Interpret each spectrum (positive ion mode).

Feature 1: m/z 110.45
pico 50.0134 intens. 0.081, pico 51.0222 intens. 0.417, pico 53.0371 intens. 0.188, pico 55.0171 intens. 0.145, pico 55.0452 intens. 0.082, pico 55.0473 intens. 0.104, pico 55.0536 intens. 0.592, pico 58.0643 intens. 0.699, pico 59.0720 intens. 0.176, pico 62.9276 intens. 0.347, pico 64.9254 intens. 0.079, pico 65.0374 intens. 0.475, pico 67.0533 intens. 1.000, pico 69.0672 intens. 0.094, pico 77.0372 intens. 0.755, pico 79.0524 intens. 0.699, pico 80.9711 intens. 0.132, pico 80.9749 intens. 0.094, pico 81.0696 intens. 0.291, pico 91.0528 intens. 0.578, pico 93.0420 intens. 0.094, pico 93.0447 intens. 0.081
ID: Unknown. tR 1131 s.

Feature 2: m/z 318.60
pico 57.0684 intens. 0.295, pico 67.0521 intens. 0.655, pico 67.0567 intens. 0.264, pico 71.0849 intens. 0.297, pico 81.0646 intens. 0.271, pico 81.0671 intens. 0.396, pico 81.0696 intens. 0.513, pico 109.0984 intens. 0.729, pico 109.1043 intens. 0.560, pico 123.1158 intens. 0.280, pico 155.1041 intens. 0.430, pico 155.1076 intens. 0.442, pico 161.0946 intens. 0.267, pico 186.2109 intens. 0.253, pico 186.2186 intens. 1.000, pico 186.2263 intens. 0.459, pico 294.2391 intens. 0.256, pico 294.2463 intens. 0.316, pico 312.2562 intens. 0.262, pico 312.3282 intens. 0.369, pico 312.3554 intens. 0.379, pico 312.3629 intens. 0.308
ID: By mass alone: 81.0696 C6H9+. tR 1131 s.

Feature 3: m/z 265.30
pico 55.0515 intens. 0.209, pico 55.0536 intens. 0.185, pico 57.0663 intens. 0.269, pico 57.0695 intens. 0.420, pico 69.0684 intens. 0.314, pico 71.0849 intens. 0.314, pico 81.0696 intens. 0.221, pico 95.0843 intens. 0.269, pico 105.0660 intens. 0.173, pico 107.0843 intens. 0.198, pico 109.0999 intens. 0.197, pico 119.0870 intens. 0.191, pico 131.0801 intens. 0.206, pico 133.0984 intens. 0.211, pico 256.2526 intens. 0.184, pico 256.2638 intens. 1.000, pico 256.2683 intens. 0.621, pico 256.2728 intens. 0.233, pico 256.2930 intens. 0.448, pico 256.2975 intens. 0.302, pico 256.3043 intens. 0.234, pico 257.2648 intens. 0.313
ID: By mass alone: 57.0695 C4H9+. tR 1131 s.

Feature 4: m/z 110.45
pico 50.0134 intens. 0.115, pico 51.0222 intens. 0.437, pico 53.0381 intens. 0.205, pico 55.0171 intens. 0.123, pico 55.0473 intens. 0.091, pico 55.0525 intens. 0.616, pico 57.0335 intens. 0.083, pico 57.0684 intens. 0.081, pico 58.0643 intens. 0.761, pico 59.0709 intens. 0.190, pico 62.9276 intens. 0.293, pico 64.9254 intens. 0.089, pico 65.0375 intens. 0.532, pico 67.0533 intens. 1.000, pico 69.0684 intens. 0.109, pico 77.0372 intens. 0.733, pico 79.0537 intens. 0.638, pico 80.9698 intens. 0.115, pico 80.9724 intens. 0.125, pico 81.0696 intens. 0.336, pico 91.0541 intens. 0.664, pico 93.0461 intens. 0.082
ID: No confident match or formula. tR 1129 s.

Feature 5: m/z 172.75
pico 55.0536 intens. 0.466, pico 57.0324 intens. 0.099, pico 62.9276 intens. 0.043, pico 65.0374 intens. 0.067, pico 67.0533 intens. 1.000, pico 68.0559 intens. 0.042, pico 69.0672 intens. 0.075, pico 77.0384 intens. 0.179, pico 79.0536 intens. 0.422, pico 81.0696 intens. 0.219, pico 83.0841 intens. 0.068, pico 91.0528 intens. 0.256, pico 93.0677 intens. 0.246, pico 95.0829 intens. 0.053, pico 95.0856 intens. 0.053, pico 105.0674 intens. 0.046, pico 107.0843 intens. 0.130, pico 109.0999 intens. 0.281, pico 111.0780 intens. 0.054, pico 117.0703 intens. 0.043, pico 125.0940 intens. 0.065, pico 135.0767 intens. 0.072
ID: Unknown. tR 1131 s.

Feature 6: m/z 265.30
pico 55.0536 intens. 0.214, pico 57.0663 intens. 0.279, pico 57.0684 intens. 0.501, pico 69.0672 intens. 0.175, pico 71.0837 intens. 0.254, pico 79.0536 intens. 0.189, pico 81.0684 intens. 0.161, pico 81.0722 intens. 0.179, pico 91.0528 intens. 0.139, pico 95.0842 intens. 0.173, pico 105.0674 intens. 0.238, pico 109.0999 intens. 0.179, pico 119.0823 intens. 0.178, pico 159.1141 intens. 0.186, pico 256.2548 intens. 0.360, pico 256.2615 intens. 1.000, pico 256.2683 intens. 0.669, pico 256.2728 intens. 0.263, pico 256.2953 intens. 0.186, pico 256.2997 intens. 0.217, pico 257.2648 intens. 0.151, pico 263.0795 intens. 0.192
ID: Not annotated. tR 1131 s.

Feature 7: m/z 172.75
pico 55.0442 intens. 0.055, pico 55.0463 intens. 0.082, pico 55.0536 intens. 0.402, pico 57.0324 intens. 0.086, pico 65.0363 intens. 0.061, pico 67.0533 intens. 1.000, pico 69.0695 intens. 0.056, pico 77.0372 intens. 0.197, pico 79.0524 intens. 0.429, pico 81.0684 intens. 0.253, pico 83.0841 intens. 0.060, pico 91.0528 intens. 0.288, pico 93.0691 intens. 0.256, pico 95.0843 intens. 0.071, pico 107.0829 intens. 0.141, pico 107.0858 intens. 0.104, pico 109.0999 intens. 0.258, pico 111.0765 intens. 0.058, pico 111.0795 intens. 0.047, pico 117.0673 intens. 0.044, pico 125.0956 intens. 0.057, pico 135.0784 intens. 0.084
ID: Not annotated. tR 1130 s.

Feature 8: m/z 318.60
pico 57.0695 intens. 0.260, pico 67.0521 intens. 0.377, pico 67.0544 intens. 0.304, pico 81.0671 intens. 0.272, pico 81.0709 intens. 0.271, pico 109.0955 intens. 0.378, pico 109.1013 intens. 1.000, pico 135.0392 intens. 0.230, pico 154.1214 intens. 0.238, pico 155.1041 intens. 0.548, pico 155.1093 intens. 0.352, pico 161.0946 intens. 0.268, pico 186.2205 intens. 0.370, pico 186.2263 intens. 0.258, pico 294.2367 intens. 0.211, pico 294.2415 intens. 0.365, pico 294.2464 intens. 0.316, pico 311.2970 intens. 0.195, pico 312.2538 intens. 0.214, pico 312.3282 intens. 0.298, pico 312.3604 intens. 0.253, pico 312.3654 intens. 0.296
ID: By mass alone: 109.1013 C8H13+, 67.0544 C5H7+, 57.0695 C4H9+. tR 1129 s.

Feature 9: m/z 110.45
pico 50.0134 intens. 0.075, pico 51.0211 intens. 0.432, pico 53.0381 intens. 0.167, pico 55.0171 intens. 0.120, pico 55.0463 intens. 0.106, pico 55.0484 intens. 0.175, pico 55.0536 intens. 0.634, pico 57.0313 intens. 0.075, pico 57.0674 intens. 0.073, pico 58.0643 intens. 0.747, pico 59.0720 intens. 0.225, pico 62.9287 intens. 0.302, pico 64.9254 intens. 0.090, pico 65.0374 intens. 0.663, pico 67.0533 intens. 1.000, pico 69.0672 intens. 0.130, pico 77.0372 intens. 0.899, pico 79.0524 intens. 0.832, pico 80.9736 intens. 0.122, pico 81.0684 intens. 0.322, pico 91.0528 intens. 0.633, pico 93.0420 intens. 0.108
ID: Not annotated. tR 1130 s.

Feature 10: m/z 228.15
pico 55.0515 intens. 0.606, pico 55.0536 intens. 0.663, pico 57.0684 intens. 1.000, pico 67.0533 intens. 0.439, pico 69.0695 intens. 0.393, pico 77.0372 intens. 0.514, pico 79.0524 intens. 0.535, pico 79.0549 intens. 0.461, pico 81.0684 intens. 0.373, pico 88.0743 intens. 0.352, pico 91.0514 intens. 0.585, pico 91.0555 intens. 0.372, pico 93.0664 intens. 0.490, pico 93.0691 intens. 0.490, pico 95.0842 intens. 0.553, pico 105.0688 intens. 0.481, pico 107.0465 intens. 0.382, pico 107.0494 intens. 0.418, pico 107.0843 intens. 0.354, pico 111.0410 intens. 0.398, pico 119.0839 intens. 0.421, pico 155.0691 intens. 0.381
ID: By mass alone: 69.0695 C5H9+. tR 1131 s.

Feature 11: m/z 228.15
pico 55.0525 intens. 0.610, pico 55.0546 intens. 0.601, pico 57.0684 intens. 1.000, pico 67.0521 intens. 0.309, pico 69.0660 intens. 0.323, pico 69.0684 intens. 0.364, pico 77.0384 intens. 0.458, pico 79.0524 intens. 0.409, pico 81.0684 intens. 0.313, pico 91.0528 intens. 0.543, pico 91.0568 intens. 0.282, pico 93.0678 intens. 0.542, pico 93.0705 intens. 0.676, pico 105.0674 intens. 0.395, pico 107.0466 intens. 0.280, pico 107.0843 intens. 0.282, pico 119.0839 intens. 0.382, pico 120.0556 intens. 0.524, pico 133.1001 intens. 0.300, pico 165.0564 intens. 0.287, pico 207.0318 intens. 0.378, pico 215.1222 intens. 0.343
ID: By mass alone: 120.0556 C6H6N3+, 77.0384 C6H5+, 55.0546 C4H7+. tR 1130 s.

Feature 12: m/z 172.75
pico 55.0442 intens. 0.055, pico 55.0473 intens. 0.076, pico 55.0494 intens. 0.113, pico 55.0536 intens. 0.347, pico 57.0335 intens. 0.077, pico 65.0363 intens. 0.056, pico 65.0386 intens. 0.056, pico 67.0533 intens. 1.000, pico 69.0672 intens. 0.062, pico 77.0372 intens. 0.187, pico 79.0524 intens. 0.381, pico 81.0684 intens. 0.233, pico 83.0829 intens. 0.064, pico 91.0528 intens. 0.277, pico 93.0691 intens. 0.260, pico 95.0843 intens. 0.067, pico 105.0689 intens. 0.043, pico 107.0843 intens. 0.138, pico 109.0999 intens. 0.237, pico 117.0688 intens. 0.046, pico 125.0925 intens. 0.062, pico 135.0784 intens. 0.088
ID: Not annotated. tR 1129 s.

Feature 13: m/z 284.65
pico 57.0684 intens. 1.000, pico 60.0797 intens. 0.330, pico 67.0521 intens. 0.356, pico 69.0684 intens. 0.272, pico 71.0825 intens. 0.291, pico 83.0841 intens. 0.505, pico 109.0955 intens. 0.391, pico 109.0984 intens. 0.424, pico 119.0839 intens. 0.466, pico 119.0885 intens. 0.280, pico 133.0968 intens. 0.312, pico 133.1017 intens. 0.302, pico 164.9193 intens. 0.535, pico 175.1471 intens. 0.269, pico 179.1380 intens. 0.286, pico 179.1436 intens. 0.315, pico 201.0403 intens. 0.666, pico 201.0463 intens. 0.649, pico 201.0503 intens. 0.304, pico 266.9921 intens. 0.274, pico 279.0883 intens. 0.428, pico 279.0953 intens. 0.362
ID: No confident match or formula. tR 1131 s.

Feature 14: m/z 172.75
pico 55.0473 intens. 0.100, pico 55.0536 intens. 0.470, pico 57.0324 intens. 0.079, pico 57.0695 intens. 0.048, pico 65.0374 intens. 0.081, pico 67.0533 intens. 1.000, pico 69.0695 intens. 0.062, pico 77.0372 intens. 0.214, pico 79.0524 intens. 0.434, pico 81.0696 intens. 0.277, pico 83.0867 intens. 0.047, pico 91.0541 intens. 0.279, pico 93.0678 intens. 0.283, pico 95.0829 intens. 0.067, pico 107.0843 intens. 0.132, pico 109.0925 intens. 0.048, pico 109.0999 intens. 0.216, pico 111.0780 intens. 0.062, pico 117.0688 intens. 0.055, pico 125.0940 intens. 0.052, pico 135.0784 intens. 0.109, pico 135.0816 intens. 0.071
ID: Not annotated. tR 1131 s.

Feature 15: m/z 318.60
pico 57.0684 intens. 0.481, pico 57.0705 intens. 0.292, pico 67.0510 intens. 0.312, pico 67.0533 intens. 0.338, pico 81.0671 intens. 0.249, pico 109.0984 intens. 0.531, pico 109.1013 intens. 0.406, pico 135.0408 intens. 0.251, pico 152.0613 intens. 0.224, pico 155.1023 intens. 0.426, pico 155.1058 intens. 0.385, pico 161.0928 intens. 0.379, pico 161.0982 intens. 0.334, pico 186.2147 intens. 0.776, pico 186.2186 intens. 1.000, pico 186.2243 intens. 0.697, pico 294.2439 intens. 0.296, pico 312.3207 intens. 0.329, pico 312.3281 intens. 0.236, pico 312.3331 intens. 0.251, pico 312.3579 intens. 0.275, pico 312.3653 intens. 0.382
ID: By mass alone: 109.1013 C8H13+. tR 1132 s.

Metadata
Organism listed for the study: Water
Method: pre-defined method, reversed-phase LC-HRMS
Material: drinking water passive sampler extract
